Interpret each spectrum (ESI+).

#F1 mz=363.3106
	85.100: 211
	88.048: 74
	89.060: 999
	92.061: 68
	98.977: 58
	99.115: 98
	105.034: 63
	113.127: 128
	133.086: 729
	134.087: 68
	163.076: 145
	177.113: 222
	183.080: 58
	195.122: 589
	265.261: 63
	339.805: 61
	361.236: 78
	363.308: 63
[M+H]+ of C20H42O5; probably 3,6,9,12-Tetraoxatetracosan-1-ol, CCCCCCCCCCCCOCCOCCOCCOCCO or a near isomer. Likely class: Organooxygen compounds. tR 5.8 min.
Candidates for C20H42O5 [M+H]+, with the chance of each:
  3,6,9,12-Tetraoxatetracosan-1-ol, CCCCCCCCCCCCOCCOCCOCCOCCO, p=0.45
  other, p=0.55
Peak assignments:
  195.122 = C8H19O5+
  363.308 = C20H43O5+ precursor

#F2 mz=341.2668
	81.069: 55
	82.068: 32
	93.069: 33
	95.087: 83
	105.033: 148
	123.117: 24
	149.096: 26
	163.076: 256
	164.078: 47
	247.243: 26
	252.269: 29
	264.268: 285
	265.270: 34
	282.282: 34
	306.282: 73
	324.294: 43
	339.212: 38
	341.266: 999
Fragments with one fitting formula: 123.117 C9H15+, 93.069 C7H9+, 81.069 C6H9+. No confident formula. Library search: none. tR 5.8 min.

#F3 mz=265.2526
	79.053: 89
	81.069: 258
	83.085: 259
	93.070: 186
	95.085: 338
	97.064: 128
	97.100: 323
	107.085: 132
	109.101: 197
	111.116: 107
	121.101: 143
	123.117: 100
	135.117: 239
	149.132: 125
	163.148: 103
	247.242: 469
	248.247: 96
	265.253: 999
Composition C18H33O+; not identified further. Likely class: Fatty Acyls. tR 5.9 min.
Peak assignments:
  79.053 = C6H7+
  81.069 = C6H9+
  83.085 = C6H11+
  93.070 = C7H9+
  95.085 = C7H11+
  97.064 = C6H9O+
  97.100 = C7H13+
  107.085 = C8H11+
  109.101 = C8H13+
  111.116 = C8H15+
  121.101 = C9H13+
  123.117 = C9H15+
  135.117 = C10H15+
  149.132 = C11H17+
  163.148 = C12H19+
  247.242 = C18H31+ loss of H2O
  265.253 = C18H33O+ precursor

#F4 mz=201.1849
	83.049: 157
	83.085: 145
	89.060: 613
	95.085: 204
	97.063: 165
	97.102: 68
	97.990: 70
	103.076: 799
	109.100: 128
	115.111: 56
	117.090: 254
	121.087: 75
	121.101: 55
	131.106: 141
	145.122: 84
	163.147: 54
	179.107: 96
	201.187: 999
Mass differences fit C4H8 to 145.122. Fragments with one fitting formula: 145.122 C8H17O2+, 131.106 C7H15O2+, 117.090 C6H13O2+, 89.060 C4H9O2+. Often a marker: 89.060 (polyethylene glycol unit); isomers are possible. No confident formula. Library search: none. tR 5.6 min.

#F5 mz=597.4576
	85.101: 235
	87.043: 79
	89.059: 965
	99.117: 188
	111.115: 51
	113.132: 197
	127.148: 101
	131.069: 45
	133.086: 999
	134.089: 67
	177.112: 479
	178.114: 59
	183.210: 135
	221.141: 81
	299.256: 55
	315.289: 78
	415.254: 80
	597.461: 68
Ion C31H65O10+, likely [M+H]+ of C31H64O10; structure open. tR 6.1 min.
Candidates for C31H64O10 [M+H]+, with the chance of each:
  CCCCCCCCCCCCCOCCOCCOCCOCCOCCOCCOCCOCCOCCO, p=0.35
  CCCCCCCCCCC(C)COCCOCCOCCOCCOCCOCCOCCOCCOCCO, p=0.04
  CC(C)CCCCCCCCCCOCCOCCOCCOCCOCCOCCOCCOCCOCCO, p=0.04
  CCCCCCCC(CCCCC)OCCOCCOCCOCCOCCOCCOCCOCCOCCO, p=0.03
  other, p=0.54
Peak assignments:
  85.101 = C6H13+
  87.043 = C4H7O2+
  89.059 = C4H9O2+
  99.117 = C7H15+
  113.132 = C8H17+
  127.148 = C9H19+
  131.069 = C6H11O3+
  133.086 = C6H13O3+
  177.112 = C8H17O4+
  183.210 = C13H27+
  315.289 = C19H39O3+
  415.254 = C18H39O10+
  597.461 = C31H65O10+ precursor

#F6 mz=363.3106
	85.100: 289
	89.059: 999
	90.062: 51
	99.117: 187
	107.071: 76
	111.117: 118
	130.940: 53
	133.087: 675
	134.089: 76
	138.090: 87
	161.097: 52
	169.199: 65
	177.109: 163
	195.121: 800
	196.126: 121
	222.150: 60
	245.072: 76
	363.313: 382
Composition C20H43O5+; not identified further. A better scan would help confirm this. tR 5.7 min.

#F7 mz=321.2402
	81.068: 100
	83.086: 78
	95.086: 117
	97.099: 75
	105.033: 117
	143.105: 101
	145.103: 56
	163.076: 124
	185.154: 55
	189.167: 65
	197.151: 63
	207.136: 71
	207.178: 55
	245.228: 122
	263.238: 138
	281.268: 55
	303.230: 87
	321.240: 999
Best ion formula, uncertain: C18H34NaO3+. tR 5.6 min.

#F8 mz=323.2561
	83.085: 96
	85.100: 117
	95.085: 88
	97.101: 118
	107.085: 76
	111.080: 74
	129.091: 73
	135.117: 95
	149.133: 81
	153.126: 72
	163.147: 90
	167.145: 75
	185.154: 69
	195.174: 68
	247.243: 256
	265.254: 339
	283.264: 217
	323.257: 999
Best ion formula, uncertain: C18H36NaO3+. tR 5.9 min.
Peak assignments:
  83.085 = C6H11+
  85.100 = C6H13+
  95.085 = C7H11+
  97.101 = C7H13+
  107.085 = C8H11+
  111.080 = C7H11O+
  129.091 = C7H13O2+
  135.117 = C10H15+
  149.133 = C11H17+
  163.147 = C12H19+
  185.154 = C11H21O2+
  195.174 = C13H23O+
  323.257 = C18H36NaO3+ precursor

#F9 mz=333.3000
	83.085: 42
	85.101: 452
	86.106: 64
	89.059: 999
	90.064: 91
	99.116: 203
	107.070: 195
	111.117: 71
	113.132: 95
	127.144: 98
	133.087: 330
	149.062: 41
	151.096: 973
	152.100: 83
[M+H]+ of C19H40O4; a weak lead is 2-[2-(2-tridecoxyethoxy)ethoxy]ethanol, CCCCCCCCCCCCCOCCOCCOCCO or something close to it. Likely class: Organooxygen compounds. tR 6.1 min.
Candidates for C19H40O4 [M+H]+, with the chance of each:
  2-[2-(2-tridecoxyethoxy)ethoxy]ethanol, CCCCCCCCCCCCCOCCOCCOCCO, p=0.61
  2-[2-[2-(11-methyldodecoxy)ethoxy]ethoxy]ethanol, CC(C)CCCCCCCCCCOCCOCCOCCO, p=0.04
  other, p=0.35
Peak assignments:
  83.085 = C6H11+
  85.101 = C6H13+
  99.116 = C7H15+
  107.070 = C4H11O3+
  111.117 = C8H15+
  113.132 = C8H17+
  151.096 = C6H15O4+

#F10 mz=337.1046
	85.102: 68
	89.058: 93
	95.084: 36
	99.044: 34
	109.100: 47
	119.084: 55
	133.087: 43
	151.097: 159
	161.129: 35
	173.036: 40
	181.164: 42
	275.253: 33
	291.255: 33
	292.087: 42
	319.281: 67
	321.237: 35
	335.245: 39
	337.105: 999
Best ion formula, uncertain: C18H18NaO5+. tR 5.8 min.

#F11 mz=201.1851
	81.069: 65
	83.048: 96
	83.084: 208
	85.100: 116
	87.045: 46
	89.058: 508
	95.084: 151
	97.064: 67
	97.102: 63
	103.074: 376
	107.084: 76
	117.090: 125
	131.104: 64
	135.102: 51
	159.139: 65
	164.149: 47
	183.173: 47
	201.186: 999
Composition C12H25O2+; not identified further. A better scan would help confirm this. tR 5.6 min.

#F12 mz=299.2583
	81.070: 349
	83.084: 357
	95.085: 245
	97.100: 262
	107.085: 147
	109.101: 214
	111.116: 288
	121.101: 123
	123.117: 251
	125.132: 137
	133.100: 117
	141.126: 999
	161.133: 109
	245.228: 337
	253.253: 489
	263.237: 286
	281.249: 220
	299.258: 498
Ion C18H35O3+, likely [M+H]+ of C18H34O3; structure open. tR 6.1 min.
Candidates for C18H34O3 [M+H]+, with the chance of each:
  10-Oxooctadecanoic acid, CCCCCCCCC(=O)CCCCCCCCC(=O)O, p=0.26
  FA 18:1+1O, CCCCCCCCC1OC1CCCCCCCC(=O)O, p=0.05
  other, p=0.69
Peak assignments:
  81.070 = C6H9+
  95.085 = C7H11+
  107.085 = C8H11+
  109.101 = C8H13+
  111.116 = C8H15+
  121.101 = C9H13+
  123.117 = C9H15+
  125.132 = C9H17+
  133.100 = C10H13+
  141.126 = C9H17O+
  161.133 = C12H17+
  253.253 = C17H33O+ loss of CH2O2
  263.237 = C18H31O+ loss of 2 H2O
  299.258 = C18H35O3+ precursor

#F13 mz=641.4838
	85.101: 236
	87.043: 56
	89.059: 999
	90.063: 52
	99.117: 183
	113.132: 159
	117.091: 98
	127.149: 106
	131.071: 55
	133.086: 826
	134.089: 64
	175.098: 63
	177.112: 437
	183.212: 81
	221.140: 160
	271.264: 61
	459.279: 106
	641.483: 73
[M+H]+ of C33H68O11; a weak lead is C13-Alcohol-10-ethoxylate, CCCCCCCCCCCCCOCCOCCOCCOCCOCCOCCOCCOCCOCCOCCO or something close to it. tR 6.0 min.
Candidates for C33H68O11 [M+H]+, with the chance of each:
  C13-Alcohol-10-ethoxylate, CCCCCCCCCCCCCOCCOCCOCCOCCOCCOCCOCCOCCOCCOCCO, p=0.34
  CC(C)CCCCCCCCCCOCCOCCOCCOCCOCCOCCOCCOCCOCCOCCO, p=0.03
  other, p=0.63
Peak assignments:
  85.101 = C6H13+
  87.043 = C4H7O2+
  89.059 = C4H9O2+
  99.117 = C7H15+
  113.132 = C8H17+
  117.091 = C6H13O2+
  127.149 = C9H19+
  133.086 = C6H13O3+
  177.112 = C8H17O4+
  459.279 = C20H43O11+
  641.483 = C33H69O11+ precursor

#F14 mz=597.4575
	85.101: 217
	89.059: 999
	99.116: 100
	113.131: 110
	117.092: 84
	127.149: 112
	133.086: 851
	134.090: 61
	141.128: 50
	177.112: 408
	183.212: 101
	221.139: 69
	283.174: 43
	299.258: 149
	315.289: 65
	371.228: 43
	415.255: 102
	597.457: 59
Ion C31H65O10+, likely [M+H]+ of C31H64O10; structure open. Likely class: Organooxygen compounds. tR 6.1 min.
Candidates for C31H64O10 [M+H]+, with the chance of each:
  CCCCCCCCCCCCCOCCOCCOCCOCCOCCOCCOCCOCCOCCO, p=0.35
  CCCCCCCCCCC(C)COCCOCCOCCOCCOCCOCCOCCOCCOCCO, p=0.04
  CC(C)CCCCCCCCCCOCCOCCOCCOCCOCCOCCOCCOCCOCCO, p=0.04
  CCCCCCCC(CCCCC)OCCOCCOCCOCCOCCOCCOCCOCCOCCO, p=0.03
  other, p=0.54
Peak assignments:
  85.101 = C6H13+
  89.059 = C4H9O2+
  99.116 = C7H15+
  117.092 = C6H13O2+
  133.086 = C6H13O3+
  141.128 = C9H17O+
  177.112 = C8H17O4+
  283.174 = C12H27O7+
  299.258 = C18H35O3+
  315.289 = C19H39O3+
  597.457 = C31H65O10+ precursor

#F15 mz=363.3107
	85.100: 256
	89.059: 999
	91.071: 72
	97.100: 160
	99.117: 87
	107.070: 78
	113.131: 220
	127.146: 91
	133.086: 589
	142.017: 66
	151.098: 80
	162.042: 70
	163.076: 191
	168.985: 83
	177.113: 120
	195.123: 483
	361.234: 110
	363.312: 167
[M+H]+ of C20H42O5; a weak lead is 3,6,9,12-Tetraoxatetracosan-1-ol, CCCCCCCCCCCCOCCOCCOCCOCCO or something close to it. Likely class: Organooxygen compounds. tR 5.8 min.
Candidates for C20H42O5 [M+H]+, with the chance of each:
  3,6,9,12-Tetraoxatetracosan-1-ol, CCCCCCCCCCCCOCCOCCOCCOCCO, p=0.23
  other, p=0.77
Peak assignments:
  97.100 = C7H13+
  99.117 = C7H15+
  107.070 = C4H11O3+
  195.123 = C8H19O5+
  363.312 = C20H43O5+ precursor

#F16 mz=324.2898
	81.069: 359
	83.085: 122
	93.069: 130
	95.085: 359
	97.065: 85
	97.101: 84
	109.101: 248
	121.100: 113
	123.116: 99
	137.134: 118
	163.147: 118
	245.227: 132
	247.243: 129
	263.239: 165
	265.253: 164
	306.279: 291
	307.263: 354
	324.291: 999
Ion C20H38NO2+, likely [M+H]+ of C20H37NO2; structure open. tR 6.0 min.
Peak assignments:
  81.069 = C6H9+
  83.085 = C6H11+
  93.069 = C7H9+
  95.085 = C7H11+
  97.065 = C6H9O+
  97.101 = C7H13+
  109.101 = C8H13+
  121.100 = C9H13+
  123.116 = C9H15+
  163.147 = C12H19+
  245.227 = C18H29+ loss of C2H9NO2
  247.243 = C18H31+ loss of C2H7NO2
  306.279 = C20H36NO+ loss of H2O
  307.263 = C20H35O2+ loss of NH3
  324.291 = C20H38NO2+ precursor

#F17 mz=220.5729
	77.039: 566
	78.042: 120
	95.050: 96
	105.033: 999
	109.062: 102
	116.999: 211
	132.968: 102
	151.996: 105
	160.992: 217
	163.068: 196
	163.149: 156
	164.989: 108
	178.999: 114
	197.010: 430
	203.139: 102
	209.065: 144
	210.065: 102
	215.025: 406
No confident formula. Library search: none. tR 5.5 min.

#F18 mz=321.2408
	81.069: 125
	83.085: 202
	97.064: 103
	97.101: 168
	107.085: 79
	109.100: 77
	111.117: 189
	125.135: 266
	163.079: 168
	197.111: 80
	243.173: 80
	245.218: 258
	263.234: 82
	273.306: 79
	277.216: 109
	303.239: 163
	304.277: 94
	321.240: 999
Fragments with one fitting formula: 111.117 C8H15+, 97.101 C7H13+, 83.085 C6H11+. No confident formula. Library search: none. tR 5.6 min.

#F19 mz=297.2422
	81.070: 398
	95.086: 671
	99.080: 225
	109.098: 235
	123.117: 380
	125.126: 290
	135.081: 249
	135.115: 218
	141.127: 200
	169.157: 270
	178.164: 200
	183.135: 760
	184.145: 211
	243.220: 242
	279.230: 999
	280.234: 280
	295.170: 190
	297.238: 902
Mass differences fit H2O to 279.230. Fragments with one fitting formula: 141.127 C9H17O+, 123.117 C9H15+, 99.080 C6H11O+, 81.070 C6H9+. No confident formula. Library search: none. tR 5.8 min.

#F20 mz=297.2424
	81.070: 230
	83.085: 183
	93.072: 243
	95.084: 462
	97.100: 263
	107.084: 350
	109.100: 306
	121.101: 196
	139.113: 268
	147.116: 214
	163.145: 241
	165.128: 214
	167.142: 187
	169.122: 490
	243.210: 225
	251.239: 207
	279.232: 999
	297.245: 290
Composition C18H33O3+; not identified further. tR 5.8 min.

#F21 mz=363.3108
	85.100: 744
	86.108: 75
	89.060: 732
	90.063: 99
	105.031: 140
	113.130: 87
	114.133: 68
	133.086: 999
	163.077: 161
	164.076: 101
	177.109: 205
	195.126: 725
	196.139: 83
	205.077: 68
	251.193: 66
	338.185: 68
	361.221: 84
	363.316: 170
[M+H]+ of C20H42O5; probably 3,6,9,12-Tetraoxatetracosan-1-ol, CCCCCCCCCCCCOCCOCCOCCOCCO or a near isomer. Likely class: Organooxygen compounds. tR 5.7 min.
Candidates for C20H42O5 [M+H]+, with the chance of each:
  3,6,9,12-Tetraoxatetracosan-1-ol, CCCCCCCCCCCCOCCOCCOCCOCCO, p=0.34
  2-[2-[2-[2-(5-methylundecoxy)ethoxy]ethoxy]ethoxy]ethanol, CCCCCCC(C)CCCCOCCOCCOCCOCCO, p=0.03
  other, p=0.63
Peak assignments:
  85.100 = C6H13+

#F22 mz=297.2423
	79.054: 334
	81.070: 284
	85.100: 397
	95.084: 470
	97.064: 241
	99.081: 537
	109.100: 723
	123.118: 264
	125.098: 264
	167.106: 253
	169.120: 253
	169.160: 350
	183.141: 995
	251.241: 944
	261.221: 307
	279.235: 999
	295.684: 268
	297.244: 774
Mass differences fit 2 H2O to 261.221. Fragments with one fitting formula: 99.081 C6H11O+, 81.070 C6H9+, 79.054 C6H7+. No confident formula. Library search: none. tR 5.8 min.

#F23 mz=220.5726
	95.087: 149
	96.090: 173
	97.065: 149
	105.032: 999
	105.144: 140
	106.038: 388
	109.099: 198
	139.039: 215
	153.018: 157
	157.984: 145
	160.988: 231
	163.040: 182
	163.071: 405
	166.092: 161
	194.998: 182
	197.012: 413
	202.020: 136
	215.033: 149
No confident formula. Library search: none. tR 5.6 min.

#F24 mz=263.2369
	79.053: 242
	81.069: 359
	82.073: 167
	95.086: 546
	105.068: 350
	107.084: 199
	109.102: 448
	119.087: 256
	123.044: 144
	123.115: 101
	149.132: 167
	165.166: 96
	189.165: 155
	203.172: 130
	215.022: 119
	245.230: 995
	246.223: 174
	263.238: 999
Composition C18H31O+; not identified further. tR 5.5 min.

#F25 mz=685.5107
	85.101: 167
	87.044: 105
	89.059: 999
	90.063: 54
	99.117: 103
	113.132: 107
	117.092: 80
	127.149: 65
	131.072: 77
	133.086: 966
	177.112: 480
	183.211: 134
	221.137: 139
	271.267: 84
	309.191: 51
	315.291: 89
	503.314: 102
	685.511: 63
[M+H]+ of C35H72O12; a weak lead is CCCCCCCCCCCCCOCCOCCOCCOCCOCCOCCOCCOCCOCCOCCOCCO or something close to it. Likely class: Organooxygen compounds. tR 6.1 min.
Candidates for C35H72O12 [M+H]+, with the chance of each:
  CCCCCCCCCCCCCOCCOCCOCCOCCOCCOCCOCCOCCOCCOCCOCCO, p=0.37
  CC(C)CCCCCCCCCCOCCOCCOCCOCCOCCOCCOCCOCCOCCOCCOCCO, p=0.04
  other, p=0.59
Peak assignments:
  85.101 = C6H13+
  87.044 = C4H7O2+
  89.059 = C4H9O2+
  99.117 = C7H15+
  113.132 = C8H17+
  127.149 = C9H19+
  133.086 = C6H13O3+
  177.112 = C8H17O4+
  309.191 = C14H29O7+
  685.511 = C35H73O12+ precursor

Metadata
Organism or sample type: Homo sapiens
MS platform: maXis
This injection: clinical group: vaginal birth; treatment: antibiotic use within <1 week; material: stool; extract: 90% EtOH
Dataset: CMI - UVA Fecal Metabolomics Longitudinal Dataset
